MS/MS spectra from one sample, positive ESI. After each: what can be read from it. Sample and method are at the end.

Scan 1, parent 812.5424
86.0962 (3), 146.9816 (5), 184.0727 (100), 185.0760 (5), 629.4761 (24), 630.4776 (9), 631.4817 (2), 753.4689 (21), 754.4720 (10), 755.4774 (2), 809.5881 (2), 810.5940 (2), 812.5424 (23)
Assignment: Tentative composition C42H80NNaO10P+. Class: Glycerophospholipids. Observed at 504 s.
Assigned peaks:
- 146.9816 = C2H5NaO4P+
- 753.4689 = C39H71NaO10P+
- 812.5424 = C42H80NNaO10P+ (precursor)

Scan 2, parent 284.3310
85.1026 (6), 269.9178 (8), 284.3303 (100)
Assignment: Tentative composition C19H42N+. A better scan would help confirm this. Observed at 460 s.

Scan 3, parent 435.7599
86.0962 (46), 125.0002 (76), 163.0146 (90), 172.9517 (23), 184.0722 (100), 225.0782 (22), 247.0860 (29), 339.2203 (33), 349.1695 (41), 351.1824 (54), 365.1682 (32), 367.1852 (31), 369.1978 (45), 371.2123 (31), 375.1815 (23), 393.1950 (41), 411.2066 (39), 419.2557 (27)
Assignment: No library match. No formula scored well. Observed at 462 s.

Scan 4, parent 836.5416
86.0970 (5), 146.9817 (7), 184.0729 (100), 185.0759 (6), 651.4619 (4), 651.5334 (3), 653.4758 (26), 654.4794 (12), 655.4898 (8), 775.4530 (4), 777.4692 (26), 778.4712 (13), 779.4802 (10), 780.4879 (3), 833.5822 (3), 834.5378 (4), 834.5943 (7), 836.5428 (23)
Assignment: [M+H]+ of C46H78NO10P; a weak lead is CCCc1oc(CCCCCCCCC(=O)OCC(COP(=O)([O-])OCC[N+](C)(C)C)OC(=O)CCCC=CCC=CCC=CCC=CCCCCCO)c(C)c1C or something close to it. Class: Glycerophospholipids. A better scan would help confirm this. Observed at 522 s.
Assigned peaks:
- 86.0970 = C5H12N+
- 184.0729 = C5H15NO4P+
- 651.4619 = C41H63O6+
- 777.4692 = C43H70O10P+
- 836.5428 = C46H79NO10P+ (precursor)

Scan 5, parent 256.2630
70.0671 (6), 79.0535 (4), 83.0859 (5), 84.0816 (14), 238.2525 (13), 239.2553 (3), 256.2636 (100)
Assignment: C16H34NO+; most likely C16H33NO as [M+H]+. No structure assigned. Observed at 518 s.

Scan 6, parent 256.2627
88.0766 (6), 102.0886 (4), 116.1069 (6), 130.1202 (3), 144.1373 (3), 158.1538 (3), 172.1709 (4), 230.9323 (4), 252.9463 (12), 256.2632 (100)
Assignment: Composition C16H34NO+; not identified further. A better scan would help confirm this. Observed at 462 s.

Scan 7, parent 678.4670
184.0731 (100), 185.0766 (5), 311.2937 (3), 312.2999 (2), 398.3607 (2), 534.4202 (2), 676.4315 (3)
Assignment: C35H69NO9P+; most likely C35H68NO9P as [M+H]+. No structure assigned. Class: Glycerophospholipids. Observed at 488 s.
Assigned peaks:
- 184.0731 = C5H15NO4P+

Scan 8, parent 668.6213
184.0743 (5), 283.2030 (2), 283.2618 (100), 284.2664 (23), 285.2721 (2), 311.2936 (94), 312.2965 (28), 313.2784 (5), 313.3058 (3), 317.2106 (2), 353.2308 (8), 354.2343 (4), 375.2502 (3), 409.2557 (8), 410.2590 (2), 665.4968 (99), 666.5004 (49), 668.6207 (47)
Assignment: Tentative composition C41H82NO5+. A better scan would help confirm this. Observed at 529 s.

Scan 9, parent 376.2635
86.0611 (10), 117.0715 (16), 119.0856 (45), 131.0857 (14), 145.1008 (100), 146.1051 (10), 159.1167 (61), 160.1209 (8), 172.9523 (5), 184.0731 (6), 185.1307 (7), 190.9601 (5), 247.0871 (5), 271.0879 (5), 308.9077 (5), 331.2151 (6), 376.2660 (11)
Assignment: Composition C26H34NO+; not identified further. A better scan would help confirm this. Observed at 451 s.
Assigned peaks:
- 119.0856 = C9H11+
- 131.0857 = C10H11+
- 145.1008 = C11H13+
- 159.1167 = C12H15+
- 376.2660 = C26H34NO+ (precursor)

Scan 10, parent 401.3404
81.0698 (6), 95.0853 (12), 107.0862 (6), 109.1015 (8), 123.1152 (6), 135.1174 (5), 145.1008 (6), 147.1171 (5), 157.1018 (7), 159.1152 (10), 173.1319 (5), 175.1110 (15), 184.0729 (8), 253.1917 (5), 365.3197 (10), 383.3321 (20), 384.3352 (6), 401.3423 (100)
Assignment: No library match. No formula scored well. Losses from the precursor: 2 H2O to 365.3197. Observed at 530 s.

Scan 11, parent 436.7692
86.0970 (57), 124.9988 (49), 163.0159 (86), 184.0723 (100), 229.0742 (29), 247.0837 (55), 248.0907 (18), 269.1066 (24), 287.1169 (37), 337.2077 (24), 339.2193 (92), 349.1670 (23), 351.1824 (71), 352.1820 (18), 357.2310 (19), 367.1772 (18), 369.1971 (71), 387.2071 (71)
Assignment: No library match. No formula scored well. Observed at 448 s.

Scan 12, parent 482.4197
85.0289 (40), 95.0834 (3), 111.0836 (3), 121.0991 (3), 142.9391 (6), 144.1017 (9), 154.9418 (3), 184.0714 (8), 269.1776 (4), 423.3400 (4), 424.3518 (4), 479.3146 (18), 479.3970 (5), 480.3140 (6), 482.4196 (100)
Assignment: Composition C29H56NO4+; not identified further. Class: Fatty Acyls. A better scan would help confirm this. Observed at 498 s.
Assigned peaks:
- 85.0289 = C4H5O2+
- 144.1017 = C7H14NO2+
- 482.4196 = C29H56NO4+ (precursor)

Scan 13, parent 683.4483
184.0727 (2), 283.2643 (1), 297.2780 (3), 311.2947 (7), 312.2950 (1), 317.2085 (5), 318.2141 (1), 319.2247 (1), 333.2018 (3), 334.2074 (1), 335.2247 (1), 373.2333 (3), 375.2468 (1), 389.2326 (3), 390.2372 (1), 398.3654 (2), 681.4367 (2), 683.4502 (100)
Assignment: C39H64NaO8+; most likely C39H64O8 as [M+Na]+. No structure assigned. Observed at 521 s.
Ranked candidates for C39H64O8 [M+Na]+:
- CCCc1oc(CCCCCCCCC(=O)OCC(CO)OC(=O)CCCCCCCCc2oc(CCCO)c(C)c2C)c(C)c1C (in silico), p=7%
- CCCc1oc(CCCCCCCCC(=O)OCC(CO)OC(=O)CCCCCCCCc2oc(CCC)c(CO)c2C)c(C)c1C (in silico), p=4%
- other, p=89%
Assigned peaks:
- 184.0727 = C9H12O4+•
- 297.2780 = C19H37O2+
- 311.2947 = C20H39O2+
- 317.2085 = C18H30NaO3+
- 333.2018 = C18H30NaO4+
- 373.2333 = C21H34NaO4+
- 389.2326 = C23H33O5+
- 683.4502 = C39H64NaO8+ (precursor)

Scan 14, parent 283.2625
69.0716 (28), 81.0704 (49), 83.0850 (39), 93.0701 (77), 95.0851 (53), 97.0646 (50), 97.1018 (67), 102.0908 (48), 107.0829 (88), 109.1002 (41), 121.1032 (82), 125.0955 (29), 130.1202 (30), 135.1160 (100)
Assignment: C18H35O2+; most likely C18H34O2 as [M+H]+. No structure assigned. Observed at 507 s.
Assigned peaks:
- 81.0704 = C6H9+
- 83.0850 = C6H11+
- 93.0701 = C7H9+
- 95.0851 = C7H11+
- 97.0646 = C6H9O+
- 97.1018 = C7H13+
- 109.1002 = C8H13+
- 125.0955 = C8H13O+
- 135.1160 = C10H15+

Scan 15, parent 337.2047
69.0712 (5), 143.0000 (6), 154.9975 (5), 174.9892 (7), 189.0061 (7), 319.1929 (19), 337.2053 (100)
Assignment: C19H30ClN2O+; most likely C19H29ClN2O as [M+H]+. No structure assigned. A better scan would help confirm this. Observed at 480 s.
Ranked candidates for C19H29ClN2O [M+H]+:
- CN1CCN(CC(c2cccc(Cl)c2)C2(O)CCCCC2)CC1, p=37%
- other, p=63%
Assigned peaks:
- 143.0000 = C5H4ClN2O+
- 319.1929 = C19H28ClN2+
- 337.2053 = C19H30ClN2O+ (precursor)

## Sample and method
Sample origin: Mus musculus
Acquired on: impact
Preparation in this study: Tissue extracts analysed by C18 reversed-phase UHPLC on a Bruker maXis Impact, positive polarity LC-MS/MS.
Material: uterus
Method: C18 RP-UHPLC positive maXis Impact
Treatment: GBS colonization
Tags: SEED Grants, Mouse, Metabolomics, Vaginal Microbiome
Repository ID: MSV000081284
